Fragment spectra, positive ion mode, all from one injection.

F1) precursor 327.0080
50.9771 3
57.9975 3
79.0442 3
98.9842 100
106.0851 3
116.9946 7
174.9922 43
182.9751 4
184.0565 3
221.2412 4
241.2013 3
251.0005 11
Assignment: Best ion formula, uncertain: C9H19Cl3O4P+. Confidence 0.80. Elutes at 14.5 min.
Candidates for C9H18Cl3O4P [M+H]+, with the chance of each: 19% Tris(2-chloropropyl) phosphate, CC(Cl)COP(=O)(OCC(C)Cl)OCC(C)Cl; 17% Tris(1-chloro-2-propyl)phosphate, CC(CCl)OP(=O)(OC(C)CCl)OC(C)CCl; 6% bis(1-chloropropan-2-yl) 2-chloropropyl phosphate, CC(Cl)COP(=O)(OC(C)CCl)OC(C)CCl; 4% 1-chloropropan-2-yl bis(2-chloropropyl) phosphate, CC(Cl)COP(=O)(OCC(C)Cl)OC(C)CCl; 4% Tris(3-chloropropyl) phosphate, O=P(OCCCCl)(OCCCCl)OCCCCl; 50% something else

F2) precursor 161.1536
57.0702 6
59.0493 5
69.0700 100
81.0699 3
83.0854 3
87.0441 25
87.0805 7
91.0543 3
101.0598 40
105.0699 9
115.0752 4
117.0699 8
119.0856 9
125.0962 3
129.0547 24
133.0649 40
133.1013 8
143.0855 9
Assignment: C9H21O2+; most likely C9H20O2 as [M+H]+. No structure assigned. Elutes at 14.5 min.

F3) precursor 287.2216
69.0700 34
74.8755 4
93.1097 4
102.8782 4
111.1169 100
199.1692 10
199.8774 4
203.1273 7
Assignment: [M+H]+ of C16H30O4; probably 2,2,4-Trimethyl-1,3-pentadienol diisobutyrate, CC(C)C(=O)OCC(C)(C)C(OC(=O)C(C)C)C(C)C or a near isomer. Class: Carboxylic acids and derivatives. Confidence 0.73. Elutes at 14.5 min.
Candidates for C16H30O4 [M+H]+, with the chance of each: 45% 2,2,4-Trimethyl-1,3-pentadienol diisobutyrate, CC(C)C(=O)OCC(C)(C)C(OC(=O)C(C)C)C(C)C; 55% something else
Annotated peaks: 69.0700: C5H9+; 111.1169: C8H15+; 199.1692: C12H23O2+; 203.1273: C10H19O4+

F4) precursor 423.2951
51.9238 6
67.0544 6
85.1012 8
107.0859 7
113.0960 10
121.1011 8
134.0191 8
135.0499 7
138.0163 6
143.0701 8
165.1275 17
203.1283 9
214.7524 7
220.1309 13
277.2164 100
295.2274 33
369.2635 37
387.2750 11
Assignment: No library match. Formula candidates: C21H43O8+ (score 0.90, explains 84%). Top candidate: [M+H]+ of C21H42O8. If C21H43O8+: peaks explained: 387.2750 C21H39O6+, 369.2635 C21H37O5+, 295.2274 C18H31O3+, 277.2164 C18H29O2+, 203.1283 C10H19O4+, 165.1275 C11H17O+, 143.0701 C7H11O3+, 121.1011 C9H13+, 113.0960 C7H13O+, 107.0859 C8H11+, 85.1012 C6H13+, 67.0544 C5H7+. Precursor loses 2 H2O to 387.2750, 3 H2O to 369.2635. Elutes at 14.5 min.

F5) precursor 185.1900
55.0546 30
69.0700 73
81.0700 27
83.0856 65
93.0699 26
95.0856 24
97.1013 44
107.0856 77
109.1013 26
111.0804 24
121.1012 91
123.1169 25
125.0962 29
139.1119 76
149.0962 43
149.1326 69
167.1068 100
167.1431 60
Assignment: C12H25O+; most likely C12H24O as [M+H]+. No structure assigned. Much of the strong signal is not assigned to this ion. Elutes at 14.6 min.

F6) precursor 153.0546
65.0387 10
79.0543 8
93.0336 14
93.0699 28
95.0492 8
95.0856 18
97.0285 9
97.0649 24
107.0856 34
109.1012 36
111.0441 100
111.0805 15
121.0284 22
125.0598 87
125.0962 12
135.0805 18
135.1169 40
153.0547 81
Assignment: C8H9O3+; most likely C8H8O3 as [M+H]+. No structure assigned. Confidence 0.75. Elutes at 14.6 min.
Annotated peaks: 65.0387: C5H5+; 79.0543: C6H7+; 93.0336: C6H5O+; 95.0492: C6H7O+; 97.0285: C5H5O2+; 97.0649: C6H9O+; 111.0441: C6H7O2+; 121.0284: C7H5O2+; 125.0598: C7H9O2+; 153.0547: C8H9O3+ (precursor)

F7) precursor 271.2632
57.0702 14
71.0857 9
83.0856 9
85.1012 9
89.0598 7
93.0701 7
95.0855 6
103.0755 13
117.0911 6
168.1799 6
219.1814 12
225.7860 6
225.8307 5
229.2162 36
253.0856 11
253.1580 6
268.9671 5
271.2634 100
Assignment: C17H35O2+; most likely C17H34O2 as [M+H]+. No structure assigned. Confidence 0.87. Elutes at 14.6 min.
Candidates for C17H34O2 [M+H]+, with the chance of each: 28% Isopropyl myristate, CCCCCCCCCCCCCC(=O)OC(C)C; 4% Propyl tetradecanoate, CCCCCCCCCCCCCC(=O)OCCC; 3% 10,14-dimethylpentadecanoic acid, CC(C)CCCC(C)CCCCCCCCC(=O)O; 3% 9,14-dimethylpentadecanoic acid, CC(C)CCCCC(C)CCCCCCCC(=O)O; 62% something else
Annotated peaks: 57.0702: C4H9+; 71.0857: C5H11+; 83.0856: C6H11+; 85.1012: C6H13+; 93.0701: C7H9+; 95.0855: C7H11+; 103.0755: C5H11O2+; 117.0911: C6H13O2+; 229.2162: C14H29O2+; 271.2634: C17H35O2+ (precursor)

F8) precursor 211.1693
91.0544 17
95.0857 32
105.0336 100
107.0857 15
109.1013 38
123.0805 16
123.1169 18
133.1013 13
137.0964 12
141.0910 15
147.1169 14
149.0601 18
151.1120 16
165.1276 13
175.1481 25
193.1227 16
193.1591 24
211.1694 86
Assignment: The ion is C13H23O2+. Confidence 1.00. Elutes at 14.6 min.
Annotated peaks: 91.0544: C7H7+; 95.0857: C7H11+; 107.0857: C8H11+; 109.1013: C8H13+; 123.0805: C8H11O+; 123.1169: C9H15+; 133.1013: C10H13+; 137.0964: C9H13O+; 141.0910: C8H13O2+; 147.1169: C11H15+; 151.1120: C10H15O+; 165.1276: C11H17O+; 175.1481: C13H19+; 193.1591: C13H21O+; 211.1694: C13H23O2+ (precursor)

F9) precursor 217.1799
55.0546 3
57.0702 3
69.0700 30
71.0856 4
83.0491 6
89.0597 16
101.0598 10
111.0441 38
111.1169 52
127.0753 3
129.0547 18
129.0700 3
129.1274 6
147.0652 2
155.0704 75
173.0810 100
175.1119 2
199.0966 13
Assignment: C12H25O3+; most likely C12H24O3 as [M+H]+. No structure assigned. Elutes at 14.6 min.

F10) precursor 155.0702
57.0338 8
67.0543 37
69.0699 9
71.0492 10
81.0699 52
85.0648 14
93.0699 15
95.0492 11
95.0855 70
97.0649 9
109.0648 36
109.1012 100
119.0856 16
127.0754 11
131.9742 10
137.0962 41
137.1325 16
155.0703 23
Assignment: The ion is C8H11O3+. Confidence 1.00. Elutes at 14.7 min.
Annotated peaks: 57.0338: C3H5O+; 67.0543: C5H7+; 69.0699: C5H9+; 71.0492: C4H7O+; 81.0699: C6H9+; 85.0648: C5H9O+; 93.0699: C7H9+; 95.0492: C6H7O+; 97.0649: C6H9O+; 109.0648: C7H9O+; 127.0754: C7H11O2+; 155.0703: C8H11O3+ (precursor)

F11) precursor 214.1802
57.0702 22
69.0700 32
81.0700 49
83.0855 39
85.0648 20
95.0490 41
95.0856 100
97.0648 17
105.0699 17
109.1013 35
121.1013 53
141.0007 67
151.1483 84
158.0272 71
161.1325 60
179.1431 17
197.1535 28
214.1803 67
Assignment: C12H24NO2+; most likely C12H20O2 as [M+NH4]+. No structure assigned. Confidence 0.84. Elutes at 15.0 min.
Annotated peaks: 57.0702: C4H9+; 69.0700: C5H9+; 81.0700: C6H9+; 83.0855: C6H11+; 85.0648: C5H9O+; 95.0490: C6H7O+; 95.0856: C7H11+; 97.0648: C6H9O+; 105.0699: C8H9+; 109.1013: C8H13+; 121.1013: C9H13+; 151.1483: C11H19+; 161.1325: C12H17+; 179.1431: C12H19O+; 197.1535: C12H21O2+; 214.1803: C12H24NO2+ (precursor)

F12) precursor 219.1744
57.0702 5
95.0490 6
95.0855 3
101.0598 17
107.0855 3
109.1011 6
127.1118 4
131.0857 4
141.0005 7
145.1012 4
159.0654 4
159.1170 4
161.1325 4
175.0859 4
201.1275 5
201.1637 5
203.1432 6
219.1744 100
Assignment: C15H23O+; most likely C15H22O as [M+H]+. No structure assigned. Confidence 0.81. Elutes at 15.0 min.
Annotated peaks: 57.0702: C4H9+; 95.0490: C6H7O+; 95.0855: C7H11+; 107.0855: C8H11+; 109.1011: C8H13+; 127.1118: C8H15O+; 131.0857: C10H11+; 145.1012: C11H13+; 159.1170: C12H15+; 161.1325: C12H17+; 201.1637: C15H21+; 203.1432: C14H19O+; 219.1744: C15H23O+ (precursor)

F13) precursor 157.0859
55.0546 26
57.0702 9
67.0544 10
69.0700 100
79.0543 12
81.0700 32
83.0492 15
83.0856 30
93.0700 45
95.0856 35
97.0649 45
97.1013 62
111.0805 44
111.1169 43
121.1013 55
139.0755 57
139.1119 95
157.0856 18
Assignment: C8H13O3+; most likely C8H12O3 as [M+H]+. No structure assigned. Confidence 0.76. Elutes at 15.0 min.
Annotated peaks: 55.0546: C4H7+; 57.0702: C4H9+; 67.0544: C5H7+; 69.0700: C5H9+; 79.0543: C6H7+; 81.0700: C6H9+; 83.0492: C5H7O+; 83.0856: C6H11+; 93.0700: C7H9+; 95.0856: C7H11+; 97.0649: C6H9O+; 111.0805: C7H11O+; 139.0755: C8H11O2+; 157.0856: C8H13O3+ (precursor)

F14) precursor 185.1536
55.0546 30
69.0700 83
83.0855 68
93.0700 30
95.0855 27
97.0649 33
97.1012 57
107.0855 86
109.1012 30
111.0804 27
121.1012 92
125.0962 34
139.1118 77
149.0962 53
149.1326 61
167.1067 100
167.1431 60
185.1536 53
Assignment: The ion is C11H21O2+. Confidence 1.00. Elutes at 15.0 min.
Annotated peaks: 55.0546: C4H7+; 69.0700: C5H9+; 83.0855: C6H11+; 93.0700: C7H9+; 95.0855: C7H11+; 97.0649: C6H9O+; 97.1012: C7H13+; 107.0855: C8H11+; 109.1012: C8H13+; 111.0804: C7H11O+; 121.1012: C9H13+; 125.0962: C8H13O+; 139.1118: C9H15O+; 149.1326: C11H17+; 167.1431: C11H19O+; 185.1536: C11H21O2+ (precursor)

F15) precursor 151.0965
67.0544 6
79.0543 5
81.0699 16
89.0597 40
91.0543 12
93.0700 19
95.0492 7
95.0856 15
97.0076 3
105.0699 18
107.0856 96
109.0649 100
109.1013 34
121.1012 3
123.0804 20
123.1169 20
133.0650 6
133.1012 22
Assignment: C6H15O4+; most likely C6H14O4 as [M+H]+. No structure assigned. Much of the strong signal is not assigned to this ion. Elutes at 15.0 min.

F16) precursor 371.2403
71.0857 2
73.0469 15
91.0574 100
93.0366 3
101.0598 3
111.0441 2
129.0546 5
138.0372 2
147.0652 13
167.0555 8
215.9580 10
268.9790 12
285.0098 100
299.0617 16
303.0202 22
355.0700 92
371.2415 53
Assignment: The ion is C18H36NaO6+. Another ion of the same compound would help confirm this. Much of the strong signal is not assigned to this ion. Elutes at 15.1 min.

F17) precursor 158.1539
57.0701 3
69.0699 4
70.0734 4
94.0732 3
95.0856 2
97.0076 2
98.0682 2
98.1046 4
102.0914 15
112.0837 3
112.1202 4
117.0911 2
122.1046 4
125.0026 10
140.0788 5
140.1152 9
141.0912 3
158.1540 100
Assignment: C9H20NO+; most likely C9H19NO as [M+H]+. No structure assigned. Elutes at 15.1 min.

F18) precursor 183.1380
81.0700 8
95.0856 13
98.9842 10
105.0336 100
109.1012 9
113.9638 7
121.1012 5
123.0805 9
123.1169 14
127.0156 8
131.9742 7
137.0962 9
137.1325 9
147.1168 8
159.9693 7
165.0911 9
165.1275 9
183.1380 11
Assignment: C11H19O2+; most likely C11H18O2 as [M+H]+. No structure assigned. Much of the strong signal is not assigned to this ion. Elutes at 15.1 min.

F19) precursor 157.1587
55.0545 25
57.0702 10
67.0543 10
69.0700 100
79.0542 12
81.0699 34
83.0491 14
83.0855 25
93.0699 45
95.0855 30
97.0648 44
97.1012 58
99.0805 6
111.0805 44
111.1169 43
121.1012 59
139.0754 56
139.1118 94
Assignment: C10H21O+; most likely C10H20O as [M+H]+. No structure assigned. Elutes at 15.1 min.

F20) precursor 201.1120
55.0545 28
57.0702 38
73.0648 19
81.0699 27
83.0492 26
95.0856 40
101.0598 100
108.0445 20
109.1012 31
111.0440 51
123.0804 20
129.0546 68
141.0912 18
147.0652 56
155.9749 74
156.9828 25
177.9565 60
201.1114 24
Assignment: Possibly a dimer of the ion at 101.0598. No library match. No formula scored well. Precursor loses C2H4O2 to 141.0912, C6H10O4 to 55.0545. Low-mass fragments fit 147.0652 C6H11O4+, 141.0912 C8H13O2+, 129.0546 C6H9O3+, 123.0804 C8H11O+, 111.0440 C6H7O2+, 109.1012 C8H13+, 101.0598 C5H9O2+, 95.0856 C7H11+, 83.0492 C5H7O+, 81.0699 C6H9+, 73.0648 C4H9O+, 57.0702 C4H9+, 55.0545 C4H7+. Elutes at 15.1 min.

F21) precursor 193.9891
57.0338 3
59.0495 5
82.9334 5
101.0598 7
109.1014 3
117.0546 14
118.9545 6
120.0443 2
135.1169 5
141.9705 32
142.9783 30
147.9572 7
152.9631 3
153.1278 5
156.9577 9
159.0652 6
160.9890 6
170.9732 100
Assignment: Reads as inorganic or metal-containing ion. Confidence 0.80. Elutes at 15.1 min.

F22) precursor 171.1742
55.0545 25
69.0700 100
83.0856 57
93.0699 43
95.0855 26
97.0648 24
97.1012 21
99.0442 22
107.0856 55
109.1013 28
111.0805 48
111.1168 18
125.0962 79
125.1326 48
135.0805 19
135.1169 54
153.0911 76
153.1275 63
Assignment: C11H23O+; most likely C11H22O as [M+H]+. No structure assigned. Much of the strong signal is not assigned to this ion. Elutes at 15.2 min.

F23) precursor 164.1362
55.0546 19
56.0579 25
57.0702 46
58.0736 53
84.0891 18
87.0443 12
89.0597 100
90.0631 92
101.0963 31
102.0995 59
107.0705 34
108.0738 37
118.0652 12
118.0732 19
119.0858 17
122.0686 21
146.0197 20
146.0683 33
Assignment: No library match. No formula scored well. Precursor loses C4H8 to 108.0738. Elutes at 15.2 min.

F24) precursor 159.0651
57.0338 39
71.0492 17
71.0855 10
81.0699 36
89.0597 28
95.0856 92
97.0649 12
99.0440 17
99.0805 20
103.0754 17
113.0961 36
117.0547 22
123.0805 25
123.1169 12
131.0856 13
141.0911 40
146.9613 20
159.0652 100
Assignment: C7H11O4+; most likely C7H10O4 as [M+H]+. No structure assigned. Elutes at 15.2 min.

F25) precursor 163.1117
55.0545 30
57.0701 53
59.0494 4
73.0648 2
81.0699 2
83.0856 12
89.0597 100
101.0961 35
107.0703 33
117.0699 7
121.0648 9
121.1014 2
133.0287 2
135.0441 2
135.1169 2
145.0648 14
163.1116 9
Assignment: The ion is C11H15O+. Elutes at 15.2 min.

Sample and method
Sample metadata: run type: blank; method: laboratory 24
Study: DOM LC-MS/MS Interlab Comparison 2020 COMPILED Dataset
